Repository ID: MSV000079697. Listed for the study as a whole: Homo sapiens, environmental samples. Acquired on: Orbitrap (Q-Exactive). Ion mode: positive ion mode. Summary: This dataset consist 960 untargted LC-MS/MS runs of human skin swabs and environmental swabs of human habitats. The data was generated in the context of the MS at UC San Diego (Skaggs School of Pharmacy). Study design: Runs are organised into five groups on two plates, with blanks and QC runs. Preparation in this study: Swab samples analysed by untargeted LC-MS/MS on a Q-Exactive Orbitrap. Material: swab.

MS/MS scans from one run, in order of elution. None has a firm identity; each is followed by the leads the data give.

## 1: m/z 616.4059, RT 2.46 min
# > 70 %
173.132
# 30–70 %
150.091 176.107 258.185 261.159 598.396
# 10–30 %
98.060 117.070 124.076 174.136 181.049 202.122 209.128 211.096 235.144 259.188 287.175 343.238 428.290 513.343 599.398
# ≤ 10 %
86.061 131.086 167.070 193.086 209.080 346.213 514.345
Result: Mass differences fit H2O to 598.396. Low-mass fragments fit 173.132 C13H17+, 150.091 C9H12NO+, 131.086 C10H11+, 124.076 C7H10NO+, 117.070 C9H9+, 98.060 C5H8NO+, 86.061 C4H8NO+.

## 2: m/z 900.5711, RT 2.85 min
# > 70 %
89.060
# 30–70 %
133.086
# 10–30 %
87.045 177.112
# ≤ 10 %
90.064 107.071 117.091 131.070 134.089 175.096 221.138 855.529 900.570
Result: Best ion formula, uncertain: C40H86NO20+.
Assigned peaks: 900.570 = C40H86NO20+ precursor; 177.112 = C8H17O4+; 133.086 = C6H13O3+; 131.070 = C6H11O3+; 89.060 = C4H9O2+; 87.045 = C4H7O2+

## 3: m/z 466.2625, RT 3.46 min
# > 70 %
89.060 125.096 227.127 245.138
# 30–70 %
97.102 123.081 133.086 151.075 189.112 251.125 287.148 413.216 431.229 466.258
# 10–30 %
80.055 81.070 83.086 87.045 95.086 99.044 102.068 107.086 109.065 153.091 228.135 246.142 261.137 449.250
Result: Low-mass fragments fit 133.086 C6H13O3+, 109.065 C7H9O+, 107.086 C8H11+, 99.044 C5H7O2+, 97.102 C7H13+, 95.086 C7H11+, 89.060 C4H9O2+, 87.045 C4H7O2+, 83.086 C6H11+, 81.070 C6H9+. Often a marker: 133.086 (polyethylene glycol unit), 89.060 (polyethylene glycol unit); isomers are possible.

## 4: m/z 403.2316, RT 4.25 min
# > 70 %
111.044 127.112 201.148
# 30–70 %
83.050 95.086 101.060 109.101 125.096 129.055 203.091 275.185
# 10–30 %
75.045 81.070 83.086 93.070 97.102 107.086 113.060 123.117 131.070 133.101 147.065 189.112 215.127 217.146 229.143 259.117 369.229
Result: Likely formula C20H34O8 ([M+H]+, ion C20H35O8+).
Assigned peaks: 275.185 = C14H27O5+; 259.117 = C12H19O6+; 229.143 = C12H21O4+; 215.127 = C11H19O4+; 203.091 = C9H15O5+; 201.148 = C11H21O3+; 189.112 = C9H17O4+; 147.065 = C6H11O4+; 133.101 = C10H13+; 131.070 = C6H11O3+; 129.055 = C6H9O3+; 127.112 = C8H15O+; 123.117 = C9H15+; 113.060 = C6H9O2+; 111.044 = C6H7O2+; 109.101 = C8H13+; 107.086 = C8H11+; 101.060 = C5H9O2+; 97.102 = C7H13+; 95.086 = C7H11+; 93.070 = C7H9+; 83.086 = C6H11+; 83.050 = C5H7O+; 81.070 = C6H9+; 75.045 = C3H7O2+

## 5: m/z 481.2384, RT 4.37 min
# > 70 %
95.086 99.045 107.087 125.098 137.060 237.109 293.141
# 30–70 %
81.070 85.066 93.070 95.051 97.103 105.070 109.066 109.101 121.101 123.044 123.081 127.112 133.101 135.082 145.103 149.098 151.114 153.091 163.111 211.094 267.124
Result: Best ion formula, uncertain: C23H38NaO9+. This ion alone may not settle the call.

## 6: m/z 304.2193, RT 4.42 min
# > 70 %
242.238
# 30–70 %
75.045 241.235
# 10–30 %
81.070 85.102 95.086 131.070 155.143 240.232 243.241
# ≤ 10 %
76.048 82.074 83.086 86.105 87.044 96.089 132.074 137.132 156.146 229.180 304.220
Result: Low-mass fragments fit 95.086 C7H11+, 85.102 C6H13+, 81.070 C6H9+, 75.045 C3H7O2+.

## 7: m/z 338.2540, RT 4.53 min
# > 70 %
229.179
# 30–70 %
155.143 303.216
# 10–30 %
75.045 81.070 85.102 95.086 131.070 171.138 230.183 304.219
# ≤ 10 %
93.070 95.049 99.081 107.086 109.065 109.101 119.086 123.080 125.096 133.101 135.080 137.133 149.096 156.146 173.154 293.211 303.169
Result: Tentatively [3-(2,3-dihydroxypropoxy)-2-hydroxypropyl] decanoate, CCCCCCCCCC(=O)OCC(O)COCC(O)CO (C16H32O6, [M+NH4]+).
Assigned peaks: 303.216 = C16H31O5+ (H2O + NH3 lost); 229.179 = C13H25O3+; 173.154 = C10H21O2+; 171.138 = C10H19O2+; 155.143 = C10H19O+; 137.133 = C10H17+; 131.070 = C6H11O3+; 109.101 = C8H13+; 107.086 = C8H11+; 99.081 = C6H11O+; 95.086 = C7H11+; 95.049 = C6H7O+; 93.070 = C7H9+; 85.102 = C6H13+; 81.070 = C6H9+; 75.045 = C3H7O2+
Possible structures for C16H32O6 [M+NH4]+ (probability): [3-(2,3-dihydroxypropoxy)-2-hydroxypropyl] decanoate, CCCCCCCCCC(=O)OCC(O)COCC(O)CO (52%); [2-(2,3-dihydroxypropoxy)-3-hydroxypropyl] decanoate, CCCCCCCCCC(=O)OCC(CO)OCC(O)CO (4%); none of these (44%)

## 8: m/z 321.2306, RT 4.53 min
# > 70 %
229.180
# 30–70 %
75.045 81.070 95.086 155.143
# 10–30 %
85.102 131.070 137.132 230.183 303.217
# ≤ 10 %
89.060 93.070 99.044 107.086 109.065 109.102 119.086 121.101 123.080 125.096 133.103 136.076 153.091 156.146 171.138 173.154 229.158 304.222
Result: Tentative formulas, best first: C15H34N2O3P+ 0.42. Low-mass fragments fit 173.154 C10H21O2+, 171.138 C10H19O2+, 155.143 C10H19O+, 137.132 C10H17+, 136.076 C8H10NO+, 109.102 C8H13+, 107.086 C8H11+, 95.086 C7H11+, 93.070 C7H9+, 85.102 C6H13+, 81.070 C6H9+.

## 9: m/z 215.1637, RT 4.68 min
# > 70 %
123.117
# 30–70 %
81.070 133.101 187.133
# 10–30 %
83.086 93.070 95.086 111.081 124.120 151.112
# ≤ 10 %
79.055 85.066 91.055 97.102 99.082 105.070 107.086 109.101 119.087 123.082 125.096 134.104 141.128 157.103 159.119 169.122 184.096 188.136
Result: [M+H]+ of C12H22O3; a weak lead is ethyl 9-oxodecanoate, CCOC(=O)CCCCCCCC(C)=O or something close to it.
Assigned peaks: 187.133 = C10H19O3+ (C2H4 lost); 169.122 = C10H17O2+ (C2H6O lost); 151.112 = C10H15O+ (C2H8O2 lost); 141.128 = C9H17O+ (C3H6O2 lost); 133.101 = C10H13+ (C2H10O3 lost); 123.117 = C9H15+ (C3H8O3 lost); 111.081 = C7H11O+; 109.101 = C8H13+; 107.086 = C8H11+; 105.070 = C8H9+; 97.102 = C7H13+; 95.086 = C7H11+; 93.070 = C7H9+; 91.055 = C7H7+; 83.086 = C6H11+; 81.070 = C6H9+; 79.055 = C6H7+
Possible structures for C12H22O3 [M+H]+ (probability): ethyl 9-oxodecanoate, CCOC(=O)CCCCCCCC(C)=O (43%); none of these (57%)

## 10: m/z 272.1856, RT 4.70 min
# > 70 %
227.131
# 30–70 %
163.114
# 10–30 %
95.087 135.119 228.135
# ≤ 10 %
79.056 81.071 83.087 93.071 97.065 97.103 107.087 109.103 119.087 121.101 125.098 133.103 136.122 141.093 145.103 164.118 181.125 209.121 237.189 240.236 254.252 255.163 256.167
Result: Best ion formula, uncertain: C14H26NO4+. This ion alone may not settle the call. Much of the strong signal is not assigned to this ion.

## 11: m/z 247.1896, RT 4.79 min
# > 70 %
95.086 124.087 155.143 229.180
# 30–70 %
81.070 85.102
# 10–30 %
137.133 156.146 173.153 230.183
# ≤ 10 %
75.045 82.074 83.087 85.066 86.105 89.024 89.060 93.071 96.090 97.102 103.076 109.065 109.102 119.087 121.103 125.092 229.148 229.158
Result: Tentatively the lipid MG 10:0 (C13H26O4, [M+H]+).
Assigned peaks: 229.180 = C13H25O3+ (H2O lost); 173.153 = C10H21O2+ (C3H6O2 lost); 155.143 = C10H19O+ (C3H8O3 lost); 137.133 = C10H17+; 109.065 = C7H9O+; 103.076 = C5H11O2+; 95.086 = C7H11+; 89.060 = C4H9O2+; 89.024 = C3H5O3+; 85.102 = C6H13+; 81.070 = C6H9+

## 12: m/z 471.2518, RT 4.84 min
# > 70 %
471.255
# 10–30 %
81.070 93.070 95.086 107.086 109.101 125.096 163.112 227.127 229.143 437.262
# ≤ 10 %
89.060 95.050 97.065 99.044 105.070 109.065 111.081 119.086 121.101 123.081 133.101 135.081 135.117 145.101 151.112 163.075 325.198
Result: Low-mass fragments fit 163.112 C11H15O+, 151.112 C10H15O+, 145.101 C11H13+, 135.117 C10H15+, 135.081 C9H11O+, 133.101 C10H13+, 121.101 C9H13+, 119.086 C9H11+, 111.081 C7H11O+, 109.101 C8H13+, 109.065 C7H9O+, 107.086 C8H11+, 105.070 C8H9+, 99.044 C5H7O2+, 97.065 C6H9O+, 95.086 C7H11+, 95.050 C6H7O+, 93.070 C7H9+, 89.060 C4H9O2+, 81.070 C6H9+. Often a marker: 89.060 (polyethylene glycol unit); isomers are possible.

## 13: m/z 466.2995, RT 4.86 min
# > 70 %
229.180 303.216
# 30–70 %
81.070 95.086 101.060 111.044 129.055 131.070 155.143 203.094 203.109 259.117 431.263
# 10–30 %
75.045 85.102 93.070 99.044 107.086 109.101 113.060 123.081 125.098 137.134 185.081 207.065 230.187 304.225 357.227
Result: Best ion formula, uncertain: C22H44NO9+.
Assigned peaks: 431.263 = C22H39O8+ (H2O + NH3 lost); 357.227 = C19H33O6+; 303.216 = C16H31O5+; 229.180 = C13H25O3+; 207.065 = C11H11O4+; 203.094 = C12H13NO2+•; 185.081 = C9H13O4+; 155.143 = C10H19O+; 131.070 = C6H11O3+; 129.055 = C6H9O3+; 113.060 = C6H9O2+; 111.044 = C6H7O2+; 109.101 = C8H13+; 107.086 = C8H11+; 101.060 = C5H9O2+; 99.044 = C5H7O2+; 95.086 = C7H11+; 93.070 = C7H9+; 85.102 = C6H13+; 81.070 = C6H9+; 75.045 = C3H7O2+

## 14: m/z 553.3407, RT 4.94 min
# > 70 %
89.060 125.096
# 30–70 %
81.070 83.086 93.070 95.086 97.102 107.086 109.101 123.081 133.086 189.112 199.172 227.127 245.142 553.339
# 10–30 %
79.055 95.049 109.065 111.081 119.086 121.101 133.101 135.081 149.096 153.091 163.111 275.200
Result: Low-mass fragments fit 163.111 C11H15O+, 149.096 C10H13O+, 135.081 C9H11O+, 133.101 C10H13+, 133.086 C6H13O3+, 121.101 C9H13+, 119.086 C9H11+, 111.081 C7H11O+, 109.101 C8H13+, 109.065 C7H9O+, 107.086 C8H11+, 97.102 C7H13+, 95.086 C7H11+, 95.049 C6H7O+, 93.070 C7H9+, 89.060 C4H9O2+, 83.086 C6H11+, 81.070 C6H9+, 79.055 C6H7+. Often a marker: 133.086 (polyethylene glycol unit), 89.060 (polyethylene glycol unit); isomers are possible.

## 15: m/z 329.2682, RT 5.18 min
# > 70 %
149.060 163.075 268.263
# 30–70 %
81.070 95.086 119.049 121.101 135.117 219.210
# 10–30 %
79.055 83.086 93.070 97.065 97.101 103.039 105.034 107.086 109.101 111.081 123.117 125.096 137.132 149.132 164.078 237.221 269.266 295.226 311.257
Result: Ion formula C19H37O4+; adduct and structure open.
Assigned peaks: 311.257 = C19H35O3+ (H2O lost); 295.226 = C18H31O3+ (CH6O lost); 237.221 = C16H29O+ (C3H8O3 lost); 219.210 = C16H27+; 149.132 = C11H17+; 137.132 = C10H17+; 135.117 = C10H15+; 123.117 = C9H15+; 121.101 = C9H13+; 119.049 = C8H7O+; 111.081 = C7H11O+; 109.101 = C8H13+; 107.086 = C8H11+; 105.034 = C7H5O+; 103.039 = C4H7O3+; 97.101 = C7H13+; 97.065 = C6H9O+; 95.086 = C7H11+; 93.070 = C7H9+; 83.086 = C6H11+; 81.070 = C6H9+; 79.055 = C6H7+

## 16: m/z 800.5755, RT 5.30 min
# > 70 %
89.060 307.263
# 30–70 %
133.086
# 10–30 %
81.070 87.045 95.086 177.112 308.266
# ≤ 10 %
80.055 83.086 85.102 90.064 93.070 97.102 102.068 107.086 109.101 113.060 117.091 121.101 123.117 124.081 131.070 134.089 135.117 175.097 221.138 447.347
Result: Low-mass fragments fit 133.086 C6H13O3+, 131.070 C6H11O3+, 121.101 C9H13+, 117.091 C6H13O2+, 109.101 C8H13+, 107.086 C8H11+, 97.102 C7H13+, 95.086 C7H11+, 93.070 C7H9+, 89.060 C4H9O2+, 87.045 C4H7O2+, 83.086 C6H11+, 81.070 C6H9+. Often a marker: 133.086 (polyethylene glycol unit), 89.060 (polyethylene glycol unit); isomers are possible.

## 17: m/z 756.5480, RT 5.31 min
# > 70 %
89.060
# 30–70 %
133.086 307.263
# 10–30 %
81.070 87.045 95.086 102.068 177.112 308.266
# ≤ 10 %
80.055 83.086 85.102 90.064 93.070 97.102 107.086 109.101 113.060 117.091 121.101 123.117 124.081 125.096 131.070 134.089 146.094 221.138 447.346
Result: Low-mass fragments fit 133.086 C6H13O3+, 131.070 C6H11O3+, 117.091 C6H13O2+, 109.101 C8H13+, 97.102 C7H13+, 95.086 C7H11+, 89.060 C4H9O2+, 87.045 C4H7O2+, 83.086 C6H11+, 81.070 C6H9+. Often a marker: 133.086 (polyethylene glycol unit), 89.060 (polyethylene glycol unit); isomers are possible.

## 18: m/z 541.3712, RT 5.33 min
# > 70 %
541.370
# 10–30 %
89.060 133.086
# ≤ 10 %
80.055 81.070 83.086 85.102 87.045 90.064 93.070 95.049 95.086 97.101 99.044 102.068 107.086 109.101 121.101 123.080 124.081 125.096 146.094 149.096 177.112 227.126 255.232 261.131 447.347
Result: Tentative formulas, best first: C28H54NaO8+ 0.17; C30H53O8+ 0.13. Low-mass fragments fit 149.096 C10H13O+, 133.086 C6H13O3+, 121.101 C9H13+, 109.101 C8H13+, 107.086 C8H11+, 99.044 C5H7O2+, 97.101 C7H13+, 95.086 C7H11+, 95.049 C6H7O+, 93.070 C7H9+, 89.060 C4H9O2+, 87.045 C4H7O2+, 85.102 C6H13+, 83.086 C6H11+, 81.070 C6H9+. Often a marker: 133.086 (polyethylene glycol unit), 89.060 (polyethylene glycol unit); isomers are possible.

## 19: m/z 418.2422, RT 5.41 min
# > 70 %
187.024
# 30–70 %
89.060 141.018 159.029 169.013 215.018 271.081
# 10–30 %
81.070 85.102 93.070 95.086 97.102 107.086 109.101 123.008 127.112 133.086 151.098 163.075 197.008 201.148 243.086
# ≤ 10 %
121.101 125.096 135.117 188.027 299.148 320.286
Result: Low-mass fragments fit 151.098 C7H11N4+, 135.117 C10H15+, 133.086 C6H13O3+, 127.112 C8H15O+, 121.101 C9H13+, 109.101 C8H13+, 107.086 C8H11+, 97.102 C7H13+, 95.086 C7H11+, 93.070 C7H9+, 89.060 C4H9O2+, 85.102 C6H13+, 81.070 C6H9+. Often a marker: 133.086 (polyethylene glycol unit), 89.060 (polyethylene glycol unit); isomers are possible.
